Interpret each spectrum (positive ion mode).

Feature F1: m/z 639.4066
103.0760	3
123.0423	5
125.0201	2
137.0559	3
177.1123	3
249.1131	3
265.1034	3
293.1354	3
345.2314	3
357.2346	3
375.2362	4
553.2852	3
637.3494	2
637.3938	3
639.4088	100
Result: Ion formula probably C33H60NaO10+. This scan alone may not settle the call. Eluted at 424 s.
Chance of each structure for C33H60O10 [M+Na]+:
0.30 Nonoxynol-9, CCCCCCCCCc1ccc(OCCOCCOCCOCCOCCOCCOCCOCCOCCO)cc1
0.70 other
Annotated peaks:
639.4088 C33H60NaO10+ precursor
375.2362 C19H35O7+
293.1354 C14H22NaO5+
265.1034 C12H18NaO5+
177.1123 C8H17O4+
137.0559 C6H10NaO2+
125.0201 C4H6NaO3+
123.0423 C5H8NaO2+
103.0760 C5H11O2+

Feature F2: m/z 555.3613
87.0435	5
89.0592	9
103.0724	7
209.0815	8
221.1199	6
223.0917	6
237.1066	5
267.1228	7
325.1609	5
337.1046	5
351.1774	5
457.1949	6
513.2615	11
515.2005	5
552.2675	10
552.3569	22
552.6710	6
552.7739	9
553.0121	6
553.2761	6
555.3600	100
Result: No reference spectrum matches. Formula: undetermined. Small ions: 89.0592 C4H9O2+, 87.0435 C4H7O2+. Eluted at 429 s.

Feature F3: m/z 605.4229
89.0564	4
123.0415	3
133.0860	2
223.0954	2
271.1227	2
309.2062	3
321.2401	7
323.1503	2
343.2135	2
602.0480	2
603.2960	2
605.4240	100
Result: [M+Na]+ of C30H62O10; a weak lead is Polidocanol, CCCCCCCCCCCCOCCOCCOCCOCCOCCOCCOCCOCCOCCO or something close to it. Eluted at 435 s.
Chance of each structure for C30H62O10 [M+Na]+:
0.55 Polidocanol, CCCCCCCCCCCCOCCOCCOCCOCCOCCOCCOCCOCCOCCO
0.45 other
Annotated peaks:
605.4240 C30H62NaO10+ precursor
309.2062 C18H29O4+
223.0954 C12H15O4+
133.0860 C6H13O3+

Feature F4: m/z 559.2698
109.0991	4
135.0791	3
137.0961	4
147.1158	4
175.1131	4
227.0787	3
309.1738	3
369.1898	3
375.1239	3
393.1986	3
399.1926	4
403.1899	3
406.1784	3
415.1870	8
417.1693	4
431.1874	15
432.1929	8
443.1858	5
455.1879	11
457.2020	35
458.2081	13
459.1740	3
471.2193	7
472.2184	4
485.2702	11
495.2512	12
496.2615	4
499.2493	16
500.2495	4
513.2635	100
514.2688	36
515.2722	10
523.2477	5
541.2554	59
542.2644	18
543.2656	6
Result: Ion formula probably C34H39O7+. Eluted at 448 s.
Chance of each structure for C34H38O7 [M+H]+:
0.22 CC1(C)CCCC2(C)C3=CC(=O)C(=O)C(=C4C(=O)C5C(C)(C)CCCC5(C)c5cc(O)c(O)cc54)C3=C(O)C(O)=C12
0.06 CC(=O)C1=C(O)C2(O)C(=O)C3=C(O)c4c(O)ccc(-c5ccc(C(C)C)cc5)c4CC3(C)CC2(C)C(C(C)C)C1=O
0.72 other
Annotated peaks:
542.2644 C34H38O6+•
541.2554 C34H37O6+ (loss of H2O)
523.2477 C34H35O5+ (loss of 2 H2O)
513.2635 C33H37O5+ (loss of CH2O2)
495.2512 C33H35O4+ (loss of CH2O2 + H2O)
443.1858 C28H27O5+
137.0961 C9H13O+

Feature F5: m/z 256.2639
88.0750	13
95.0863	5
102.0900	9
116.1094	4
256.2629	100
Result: Ion formula C16H34NO+; adduct and structure open. This scan alone may not settle the call. Eluted at 464 s.

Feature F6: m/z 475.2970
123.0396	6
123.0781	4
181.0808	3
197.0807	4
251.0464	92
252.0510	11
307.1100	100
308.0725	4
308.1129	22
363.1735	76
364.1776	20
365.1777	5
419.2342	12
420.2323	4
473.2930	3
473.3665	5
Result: Likely formula C28H43O4P ([M+H]+, ion C28H44O4P+). Eluted at 483 s.

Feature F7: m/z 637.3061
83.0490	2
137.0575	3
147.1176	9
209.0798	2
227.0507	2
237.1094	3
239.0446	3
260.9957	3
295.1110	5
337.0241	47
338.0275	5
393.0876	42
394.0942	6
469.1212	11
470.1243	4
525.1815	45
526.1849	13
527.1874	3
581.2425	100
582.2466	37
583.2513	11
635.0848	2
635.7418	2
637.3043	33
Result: Ion formula probably C33H51O8P2+. Eluted at 490 s.
Chance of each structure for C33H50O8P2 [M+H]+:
0.47 CC(C)(C)c1ccc(OP2(=O)OCC3(CO2)COP(=O)(Oc2ccc(C(C)(C)C)cc2C(C)(C)C)OC3)c(C(C)(C)C)c1
0.53 other
Annotated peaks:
637.3043 C33H51O8P2+ precursor
581.2425 C29H43O8P2+ (loss of C4H8)
295.1110 C22H15O+

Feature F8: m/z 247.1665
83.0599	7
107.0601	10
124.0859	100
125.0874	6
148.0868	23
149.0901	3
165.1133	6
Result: Ion formula probably C12H19N6+. Eluted at 508 s.
Annotated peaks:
165.1133 C8H13N4+ (loss of C4H6N2)
148.0868 C8H10N3+ (loss of C4H9N3)
124.0859 C6H10N3+
107.0601 C6H7N2+
83.0599 C4H7N2+

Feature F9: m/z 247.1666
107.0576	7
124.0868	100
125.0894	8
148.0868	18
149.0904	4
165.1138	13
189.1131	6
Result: Ion formula probably C12H19N6+. Eluted at 540 s.
Annotated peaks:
189.1131 C10H13N4+ (loss of C2H6N2)
165.1138 C8H13N4+ (loss of C4H6N2)
148.0868 C8H10N3+ (loss of C4H9N3)
124.0868 C6H10N3+

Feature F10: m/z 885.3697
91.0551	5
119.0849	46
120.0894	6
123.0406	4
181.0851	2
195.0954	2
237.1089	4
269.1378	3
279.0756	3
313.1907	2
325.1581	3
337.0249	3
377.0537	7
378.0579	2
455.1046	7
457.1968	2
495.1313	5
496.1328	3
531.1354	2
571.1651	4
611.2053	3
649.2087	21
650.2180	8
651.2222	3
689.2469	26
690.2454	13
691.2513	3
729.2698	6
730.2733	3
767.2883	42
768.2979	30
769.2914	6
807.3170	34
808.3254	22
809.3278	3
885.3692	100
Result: [M+H]+ of C53H58O8P2; best candidate, uncertain: CC(C)(c1ccccc1)c1ccc(OP2(=O)OCC3(CO2)COP(=O)(Oc2ccc(C(C)(C)c4ccccc4)cc2C(C)(C)c2ccccc2)OC3)c(C(C)(C)c2ccccc2)c1. Eluted at 541 s.
Chance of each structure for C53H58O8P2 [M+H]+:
0.55 CC(C)(c1ccccc1)c1ccc(OP2(=O)OCC3(CO2)COP(=O)(Oc2ccc(C(C)(C)c4ccccc4)cc2C(C)(C)c2ccccc2)OC3)c(C(C)(C)c2ccccc2)c1
0.45 other
Annotated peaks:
885.3692 C53H59O8P2+ precursor
808.3254 C47H54O8P2+•
807.3170 C47H53O8P2+ (loss of C6H6)
729.2698 C41H47O8P2+
649.2087 C35H39O8P2+
531.1354 C33H24O5P+
495.1313 C23H29O8P2+
377.0537 C14H19O8P2+
337.0249 C18H10O5P+
325.1581 C24H21O+
313.1907 C17H30O3P+
279.0756 C7H21O7P2+
269.1378 C14H21O5+
181.0851 C10H13O3+
119.0849 C9H11+

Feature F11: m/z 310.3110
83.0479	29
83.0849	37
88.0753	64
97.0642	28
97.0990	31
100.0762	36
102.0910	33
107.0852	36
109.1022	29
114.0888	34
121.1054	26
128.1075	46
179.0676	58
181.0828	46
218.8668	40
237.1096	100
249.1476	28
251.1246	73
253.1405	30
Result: Ion formula probably C20H40NO+. This scan alone may not settle the call. Much of the strong signal is not assigned to this ion. Eluted at 551 s.

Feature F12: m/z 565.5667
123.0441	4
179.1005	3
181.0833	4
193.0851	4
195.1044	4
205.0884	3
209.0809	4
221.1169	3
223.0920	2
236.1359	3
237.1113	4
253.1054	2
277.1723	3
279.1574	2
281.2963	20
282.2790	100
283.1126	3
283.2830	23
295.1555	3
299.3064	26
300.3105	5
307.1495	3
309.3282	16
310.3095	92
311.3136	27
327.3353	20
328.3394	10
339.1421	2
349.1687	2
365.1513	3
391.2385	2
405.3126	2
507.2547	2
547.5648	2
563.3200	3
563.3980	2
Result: [M+H]+ of C36H72N2O2; probably N-[2-(hexadecanoylamino)ethyl]octadecanamide, CCCCCCCCCCCCCCCCCC(=O)NCCNC(=O)CCCCCCCCCCCCCCC or a near isomer. This scan alone may not settle the call. Eluted at 552 s.
Chance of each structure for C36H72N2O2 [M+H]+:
0.73 N-[2-(hexadecanoylamino)ethyl]octadecanamide, CCCCCCCCCCCCCCCCCC(=O)NCCNC(=O)CCCCCCCCCCCCCCC
0.27 other
Annotated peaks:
327.3353 C20H43N2O+
310.3095 C20H40NO+
282.2790 C18H36NO+

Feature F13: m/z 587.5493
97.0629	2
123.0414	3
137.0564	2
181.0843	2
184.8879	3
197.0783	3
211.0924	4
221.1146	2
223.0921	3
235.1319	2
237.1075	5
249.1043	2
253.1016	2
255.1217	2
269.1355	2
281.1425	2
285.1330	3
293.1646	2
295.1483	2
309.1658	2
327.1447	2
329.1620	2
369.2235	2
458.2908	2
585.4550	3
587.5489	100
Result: Ion formula C36H72N2NaO2+; adduct and structure open. This ion alone may not settle the call. Eluted at 553 s.

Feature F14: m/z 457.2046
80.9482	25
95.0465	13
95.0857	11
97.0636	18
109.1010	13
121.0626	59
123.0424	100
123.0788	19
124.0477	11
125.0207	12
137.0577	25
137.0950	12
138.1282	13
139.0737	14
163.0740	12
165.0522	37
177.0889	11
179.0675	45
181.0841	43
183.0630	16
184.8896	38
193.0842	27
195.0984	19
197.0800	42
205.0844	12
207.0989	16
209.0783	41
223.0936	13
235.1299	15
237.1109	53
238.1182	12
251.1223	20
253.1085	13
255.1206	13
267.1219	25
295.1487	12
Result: Likely formula C20H34O10 ([M+Na]+, ion C20H34NaO10+). Eluted at 556 s.
Annotated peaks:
267.1219 C14H19O5+
255.1206 C11H20NaO5+
238.1182 C13H18O4+•
237.1109 C13H17O4+
235.1299 C12H20NaO3+
223.0936 C10H16NaO4+
209.0783 C9H14NaO4+
207.0989 C10H16NaO3+
205.0844 C12H13O3+
197.0800 C10H13O4+
195.0984 C9H16NaO3+
183.0630 C7H12NaO4+
179.0675 C8H12NaO3+
177.0889 C9H14NaO2+
165.0522 C7H10NaO3+
163.0740 C10H11O2+
137.0950 C9H13O+
137.0577 C6H10NaO2+
125.0207 C4H6NaO3+
121.0626 C6H10NaO+
109.1010 C8H13+
97.0636 C6H9O+
95.0857 C7H11+
95.0465 C4H8NaO+

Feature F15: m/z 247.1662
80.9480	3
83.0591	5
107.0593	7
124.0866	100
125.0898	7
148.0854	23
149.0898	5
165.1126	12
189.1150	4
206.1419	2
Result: Ion formula probably C12H19N6+. The call may need more than this one scan. Eluted at 574 s.
Annotated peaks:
165.1126 C8H13N4+ (loss of C4H6N2)
124.0866 C6H10N3+
107.0593 C6H7N2+

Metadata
Species: Ceratotherium simum simum
MS platform: maXis
Preparation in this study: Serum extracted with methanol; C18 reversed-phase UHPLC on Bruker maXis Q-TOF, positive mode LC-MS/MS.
Extract: methanol
Treatment: digested
Material: serum
Data set: SD Zoo - Rhino serum - 2020
Repository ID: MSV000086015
